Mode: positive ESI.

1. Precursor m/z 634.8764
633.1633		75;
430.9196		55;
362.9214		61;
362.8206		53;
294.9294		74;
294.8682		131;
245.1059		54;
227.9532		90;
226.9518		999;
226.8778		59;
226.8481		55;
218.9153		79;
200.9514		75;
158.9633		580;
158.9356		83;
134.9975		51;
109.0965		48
Reads as inorganic or metal-containing ion. RT = 543 s

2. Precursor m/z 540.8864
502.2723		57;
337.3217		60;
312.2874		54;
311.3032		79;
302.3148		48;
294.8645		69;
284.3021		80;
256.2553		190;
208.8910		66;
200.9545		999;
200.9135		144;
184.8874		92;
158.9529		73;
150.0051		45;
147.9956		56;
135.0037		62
Reads as inorganic or metal-containing ion. A better scan would help confirm this. RT = 511 s

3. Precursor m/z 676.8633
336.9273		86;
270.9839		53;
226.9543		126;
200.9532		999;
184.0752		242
Reads as inorganic or metal-containing ion. RT = 546 s

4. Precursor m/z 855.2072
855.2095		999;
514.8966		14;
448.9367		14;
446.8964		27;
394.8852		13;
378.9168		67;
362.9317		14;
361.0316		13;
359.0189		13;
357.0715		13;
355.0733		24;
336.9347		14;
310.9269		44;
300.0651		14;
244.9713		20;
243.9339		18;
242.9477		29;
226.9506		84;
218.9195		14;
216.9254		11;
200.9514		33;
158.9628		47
Ion formula probably C42H40NaO18+. A better scan would help confirm this. RT = 557 s

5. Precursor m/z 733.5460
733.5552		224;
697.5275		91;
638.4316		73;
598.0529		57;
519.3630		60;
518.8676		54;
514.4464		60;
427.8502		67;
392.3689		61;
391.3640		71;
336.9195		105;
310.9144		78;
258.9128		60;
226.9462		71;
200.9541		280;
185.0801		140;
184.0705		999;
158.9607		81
Ion formula probably C39H78N2O8P+. RT = 498 s

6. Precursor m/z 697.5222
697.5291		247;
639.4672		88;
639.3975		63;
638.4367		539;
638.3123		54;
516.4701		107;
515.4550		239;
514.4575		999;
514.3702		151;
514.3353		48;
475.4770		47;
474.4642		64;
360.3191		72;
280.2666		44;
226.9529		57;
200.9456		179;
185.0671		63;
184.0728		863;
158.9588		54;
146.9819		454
Likely formula C37H75N2O6P ([M+Na]+, ion C37H75N2NaO6P+). RT = 507 s.
Peak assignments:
146.9819 C2H5NaO4P+
639.4672 C35H69NaO6P+ (C2H6N2 lost)
697.5291 C37H75N2NaO6P+ precursor

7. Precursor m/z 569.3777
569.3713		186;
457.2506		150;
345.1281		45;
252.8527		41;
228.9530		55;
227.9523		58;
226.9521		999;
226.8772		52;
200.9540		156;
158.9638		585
Ion formula probably C33H54NaO6+. This ion alone may not settle the call. Some main peaks are unassigned, so the spectrum may be mixed. RT = 562 s

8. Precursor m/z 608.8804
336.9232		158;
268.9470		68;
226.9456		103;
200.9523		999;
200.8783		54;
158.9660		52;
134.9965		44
Reads as inorganic or metal-containing ion. RT = 508 s

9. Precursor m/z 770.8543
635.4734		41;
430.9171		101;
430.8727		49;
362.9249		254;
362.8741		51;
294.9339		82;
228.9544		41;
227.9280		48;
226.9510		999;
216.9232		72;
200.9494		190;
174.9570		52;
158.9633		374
Reads as salt cluster ion (C11H7O18F6Na10+). RT = 558 s

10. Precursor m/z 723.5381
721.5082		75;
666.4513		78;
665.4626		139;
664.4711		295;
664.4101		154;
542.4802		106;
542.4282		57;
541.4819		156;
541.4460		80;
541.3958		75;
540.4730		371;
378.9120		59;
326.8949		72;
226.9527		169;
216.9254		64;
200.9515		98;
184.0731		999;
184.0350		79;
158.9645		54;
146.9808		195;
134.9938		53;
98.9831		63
Ion formula probably C39H77N2NaO6P+. RT = 502 s.
Peak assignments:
134.9938 C2H4N2O3P+
665.4626 C35H67N2NaO6P+ (C4H10 lost)

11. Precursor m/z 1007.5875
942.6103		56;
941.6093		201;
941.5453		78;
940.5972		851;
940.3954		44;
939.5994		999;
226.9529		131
Ion formula probably C52H89NaO15P+. This ion alone may not settle the call. RT = 516 s

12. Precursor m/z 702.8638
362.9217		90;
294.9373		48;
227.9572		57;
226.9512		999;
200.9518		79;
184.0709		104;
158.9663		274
Reads as salt cluster ion (C10O10F15Na6+). RT = 549 s

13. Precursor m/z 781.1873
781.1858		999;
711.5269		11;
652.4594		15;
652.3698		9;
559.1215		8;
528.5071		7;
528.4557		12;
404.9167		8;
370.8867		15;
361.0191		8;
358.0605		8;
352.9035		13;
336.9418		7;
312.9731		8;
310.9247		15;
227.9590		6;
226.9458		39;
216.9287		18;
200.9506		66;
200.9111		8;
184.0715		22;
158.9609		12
Reads as siloxane background ion. A better scan would help confirm this. RT = 535 s

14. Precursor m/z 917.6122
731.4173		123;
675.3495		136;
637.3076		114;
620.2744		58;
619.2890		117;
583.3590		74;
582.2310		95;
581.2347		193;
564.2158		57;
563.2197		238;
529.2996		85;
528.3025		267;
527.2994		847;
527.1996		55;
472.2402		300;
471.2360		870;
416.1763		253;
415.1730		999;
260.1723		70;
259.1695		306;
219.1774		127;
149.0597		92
Likely CC(C)(C)c1cc(CCC(=O)OCC(CO)(COC(=O)CCc2cc(C(C)(C)C)c(O)c(C(C)(C)C)c2)COC(=O)CCc2cc(C(C)(C)C)c(O)c(C(C)(C)C)c2)cc(C(C)(C)C)c1O (C56H84O10, [M+H]+). RT = 515 s.
Structure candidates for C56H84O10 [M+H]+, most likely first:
0.71 CC(C)(C)c1cc(CCC(=O)OCC(CO)(COC(=O)CCc2cc(C(C)(C)C)c(O)c(C(C)(C)C)c2)COC(=O)CCc2cc(C(C)(C)C)c(O)c(C(C)(C)C)c2)cc(C(C)(C)C)c1O
0.29 other
Peak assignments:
149.0597 C9H9O2+
259.1695 C17H23O2+
415.1730 C23H27O7+
471.2360 C27H35O7+
527.2994 C31H43O7+
529.2996 C27H45O10+
581.2347 C32H37O10+
583.3590 C35H51O7+
619.2890 C36H43O9+
675.3495 C40H51O9+
731.4173 C44H59O9+

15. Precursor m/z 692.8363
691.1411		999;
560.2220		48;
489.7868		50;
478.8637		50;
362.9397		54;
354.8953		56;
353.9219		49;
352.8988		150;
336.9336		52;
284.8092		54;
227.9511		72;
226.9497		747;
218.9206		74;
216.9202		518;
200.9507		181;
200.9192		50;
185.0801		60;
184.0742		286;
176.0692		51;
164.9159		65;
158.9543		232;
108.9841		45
Reads as inorganic or metal-containing ion. A better scan would help confirm this. RT = 547 s

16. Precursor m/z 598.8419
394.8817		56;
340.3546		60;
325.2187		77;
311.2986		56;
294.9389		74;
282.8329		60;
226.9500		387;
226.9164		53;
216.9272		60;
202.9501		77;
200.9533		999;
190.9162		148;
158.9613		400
Reads as inorganic or metal-containing ion. RT = 540 s

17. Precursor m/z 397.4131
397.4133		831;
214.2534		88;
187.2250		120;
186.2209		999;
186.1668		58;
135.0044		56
Tentatively 1,3-didodecylurea, CCCCCCCCCCCCNC(=O)NCCCCCCCCCCCC or a related isomer (C25H52N2O, [M+H]+). Likely class: Organic carbonic acids and derivatives. RT = 519 s.
Structure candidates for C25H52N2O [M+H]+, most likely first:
0.67 1,3-didodecylurea, CCCCCCCCCCCCNC(=O)NCCCCCCCCCCCC
0.33 other
Peak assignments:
186.2209 C12H28N+
214.2534 C14H32N+
397.4133 C25H53N2O+ precursor

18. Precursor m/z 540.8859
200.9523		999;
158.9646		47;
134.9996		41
Reads as inorganic or metal-containing ion. RT = 558 s

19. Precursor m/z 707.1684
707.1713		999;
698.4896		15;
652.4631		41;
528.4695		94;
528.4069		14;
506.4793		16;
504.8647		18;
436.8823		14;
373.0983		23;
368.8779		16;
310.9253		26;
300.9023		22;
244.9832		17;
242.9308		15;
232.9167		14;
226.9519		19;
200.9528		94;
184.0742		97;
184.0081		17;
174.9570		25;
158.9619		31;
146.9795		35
Reads as siloxane background ion. A better scan would help confirm this. RT = 514 s

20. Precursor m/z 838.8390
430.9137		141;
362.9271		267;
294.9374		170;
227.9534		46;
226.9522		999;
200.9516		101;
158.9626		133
Reads as salt cluster ion (C12H8O20F6Na11+). RT = 572 s

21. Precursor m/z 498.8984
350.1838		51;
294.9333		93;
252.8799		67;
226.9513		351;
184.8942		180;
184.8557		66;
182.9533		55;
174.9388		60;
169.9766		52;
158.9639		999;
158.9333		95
Reads as inorganic or metal-containing ion. A better scan would help confirm this. RT = 526 s

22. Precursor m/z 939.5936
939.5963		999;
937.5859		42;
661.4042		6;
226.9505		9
Ion formula probably C51H88O13P+. A better scan would help confirm this. RT = 515 s

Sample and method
Source given for the study: animalia
Acquired on: maXis
Preparation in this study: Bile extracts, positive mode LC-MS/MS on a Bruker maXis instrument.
Method: positive mode LC-MS/MS, maXis
Material: bile
Dataset: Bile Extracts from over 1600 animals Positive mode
